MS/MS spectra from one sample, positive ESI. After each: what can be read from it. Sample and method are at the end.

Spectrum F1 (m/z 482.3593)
> 104.106	1000 C5H14NO+
> 105.109	137
> 124.999	225 C2H6O4P+
> 166.063	70 C5H13NO3P+
> 184.073	938 C5H15NO4P+
> 185.078	81
> 308.293	61
> 313.278	64
> 335.144	80
> 482.360	732 C24H53NO6P+ (precursor)
Call: A weak lead: PC O-16:0, C24H52NO6P, [M+H]+. A better scan would help confirm this. Observed at 6.6 min.

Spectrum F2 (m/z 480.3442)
> 104.106	502 C5H14NO+
> 125.000	278 C2H6O4P+
> 166.063	160
> 181.025	234 C5H10O5P+
> 184.073	1000 C5H15NO4P+
> 199.949	91
> 210.221	140 C14H28N+
> 240.101	104
> 262.020	106
> 480.343	460 C24H51NO6P+ (precursor)
Call: Ion C24H51NO6P+, likely [M+H]+ of C24H50NO6P; structure open. Class: Glycerophospholipids. Observed at 6.7 min.

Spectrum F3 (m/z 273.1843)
> 118.994	115
> 197.133	210 C15H17+ (loss of C3H8O2)
> 212.155	207 C16H20+•
> 213.160	130
> 225.128	415 C16H17O+ (loss of C2H8O)
> 227.178	156 C17H23+ (loss of CH2O2)
> 240.149	429 C17H20O+•
> 255.172	1000 C18H23O+ (loss of H2O)
> 256.178	203
> 273.184	162 C18H25O2+ (precursor)
Call: [M+H]+ of C18H24O2; best candidate, uncertain: Galaxolidone, CC1COC(=O)c2cc3c(cc21)C(C)(C)C(C)C3(C)C. Observed at 7.1 min.
Candidates for C18H24O2 [M+H]+, with the chance of each: Galaxolidone, CC1COC(=O)c2cc3c(cc21)C(C)(C)C(C)C3(C)C (0.53); other (0.47)

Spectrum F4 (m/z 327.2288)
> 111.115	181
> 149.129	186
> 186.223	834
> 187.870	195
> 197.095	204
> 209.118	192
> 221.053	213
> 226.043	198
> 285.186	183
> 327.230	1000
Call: Unassigned. Observed at 7.8 min.

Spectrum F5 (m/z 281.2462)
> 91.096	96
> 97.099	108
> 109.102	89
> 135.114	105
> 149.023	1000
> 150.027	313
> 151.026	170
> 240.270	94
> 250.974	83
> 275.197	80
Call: Best ion formula, uncertain: C18H33O2+. A better scan would help confirm this. Much of the strong signal is not assigned to this ion. Observed at 8.0 min.

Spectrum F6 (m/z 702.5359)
> 133.086	1000 C6H13O3+
> 177.111	508 C8H17O4+
> 221.135	186
> 265.165	136 C12H25O6+
> 309.186	143 C21H25O2+
> 321.907	131
> 503.305	450 C22H47O12+
> 504.309	200
> 505.314	131
> 702.534	379 C35H76NO12+ (precursor)
Call: Best ion formula, uncertain: C35H76NO12+. Observed at 8.1 min.
Candidates for C35H72O12 [M+NH4]+, with the chance of each: CCCCCCCCCCCCCOCCOCCOCCOCCOCCOCCOCCOCCOCCOCCOCCO (0.15); CC(C)CCCCCCCCCCOCCOCCOCCOCCOCCOCCOCCOCCOCCOCCOCCO (0.07); other (0.78)

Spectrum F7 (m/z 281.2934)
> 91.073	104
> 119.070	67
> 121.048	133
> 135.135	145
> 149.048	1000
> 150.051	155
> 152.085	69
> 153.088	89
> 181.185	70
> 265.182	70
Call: Unknown. Observed at 8.1 min.

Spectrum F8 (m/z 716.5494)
> 133.086	1000 C6H13O3+
> 134.089	249
> 164.932	137
> 177.112	498 C8H17O4+
> 221.138	182 C10H21O5+
> 239.148	149 C10H23O6+
> 459.279	193 C20H43O11+
> 503.306	378 C22H47O12+
> 504.299	430 C21H46NO12+
> 716.553	151 C36H78NO12+ (precursor)
Call: Best ion formula, uncertain: C36H78NO12+. Observed at 8.8 min.

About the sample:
Organism or sample type: Homo sapiens
MS platform: maXis
Preparation in this study: C18 reversed-phase LC-MS/MS, positive polarity, maXis instrument.
Material: stool
Method: C18 LC-MS/MS, positive mode, maXis
Clinical group: inflammatory bowel disease
Title: IBD Biobank Stool Samples - C18-LC-MS/MS Positive Polarity
Keywords: Human, IBD, Stool
